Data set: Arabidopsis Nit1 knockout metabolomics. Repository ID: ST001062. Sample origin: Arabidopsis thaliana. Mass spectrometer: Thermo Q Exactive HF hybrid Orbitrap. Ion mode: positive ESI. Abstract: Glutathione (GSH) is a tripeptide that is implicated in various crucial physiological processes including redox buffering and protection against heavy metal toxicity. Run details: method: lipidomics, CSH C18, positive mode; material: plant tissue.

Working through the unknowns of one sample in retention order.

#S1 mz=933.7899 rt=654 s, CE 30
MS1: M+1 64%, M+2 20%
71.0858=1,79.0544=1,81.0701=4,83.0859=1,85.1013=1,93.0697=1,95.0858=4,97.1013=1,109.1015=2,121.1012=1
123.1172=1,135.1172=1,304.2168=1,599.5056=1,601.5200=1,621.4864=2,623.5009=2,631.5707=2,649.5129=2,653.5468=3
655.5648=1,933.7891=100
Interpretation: Ion formula probably C59H106NaO6+.
Assigned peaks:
  m/z 71.0858 C5H11+
  m/z 79.0544 C6H7+
  m/z 81.0701 C6H9+
  m/z 83.0859 C6H11+
  m/z 85.1013 C6H13+
  m/z 93.0697 C7H9+
  m/z 95.0858 C7H11+
  m/z 97.1013 C7H13+
  m/z 109.1015 C8H13+
  m/z 123.1172 C9H15+
  m/z 599.5056 C39H67O4+
  m/z 601.5200 C39H69O4+
  m/z 621.4864 C39H66NaO4+
  m/z 623.5009 C39H68NaO4+
  m/z 655.5648 C41H76NaO4+
  m/z 933.7891 C59H106NaO6+ precursor

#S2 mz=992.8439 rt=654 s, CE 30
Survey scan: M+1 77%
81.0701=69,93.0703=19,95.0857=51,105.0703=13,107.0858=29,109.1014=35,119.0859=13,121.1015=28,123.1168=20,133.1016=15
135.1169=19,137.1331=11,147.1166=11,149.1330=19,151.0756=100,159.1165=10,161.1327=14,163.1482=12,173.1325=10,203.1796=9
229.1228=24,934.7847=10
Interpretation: Small ions: 173.1325 C13H17+, 163.1482 C12H19+, 161.1327 C12H17+, 151.0756 C9H11O2+, 149.1330 C11H17+, 147.1166 C11H15+, 137.1331 C10H17+, 133.1016 C10H13+, 123.1168 C9H15+, 119.0859 C9H11+, 109.1014 C8H13+, 107.0858 C8H11+, 105.0703 C8H9+, 95.0857 C7H11+, 93.0703 C7H9+, 81.0701 C6H9+.

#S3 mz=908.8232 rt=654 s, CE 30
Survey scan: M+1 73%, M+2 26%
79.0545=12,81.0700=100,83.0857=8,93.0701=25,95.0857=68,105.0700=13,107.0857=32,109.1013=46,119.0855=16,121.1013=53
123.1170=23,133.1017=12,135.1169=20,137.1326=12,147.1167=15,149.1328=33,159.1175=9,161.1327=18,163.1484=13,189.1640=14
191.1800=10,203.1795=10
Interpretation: C63H106NO2+; most likely C63H102O2 as [M+NH4]+. No structure assigned.
Possible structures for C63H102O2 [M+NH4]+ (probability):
  CCC=CCC=CCC=CCCCCCCCC(=O)OCC=C(C)CCC=C(C)CCC=C(C)CCC=C(C)CCC=C(C)CCC=C(C)CCC=C(C)CCC=C(C)CCC=C(C)C: 10%
  none of these: 90%
Assigned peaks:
  m/z 79.0545 C6H7+
  m/z 81.0700 C6H9+
  m/z 83.0857 C6H11+
  m/z 93.0701 C7H9+
  m/z 95.0857 C7H11+
  m/z 105.0700 C8H9+
  m/z 107.0857 C8H11+
  m/z 109.1013 C8H13+
  m/z 119.0855 C9H11+
  m/z 123.1170 C9H15+
  m/z 133.1017 C10H13+
  m/z 137.1326 C10H17+
  m/z 147.1167 C11H15+
  m/z 149.1328 C11H17+
  m/z 159.1175 C12H15+
  m/z 161.1327 C12H17+
  m/z 163.1484 C12H19+
  m/z 189.1640 C14H21+
  m/z 191.1800 C14H23+
  m/z 203.1795 C15H23+
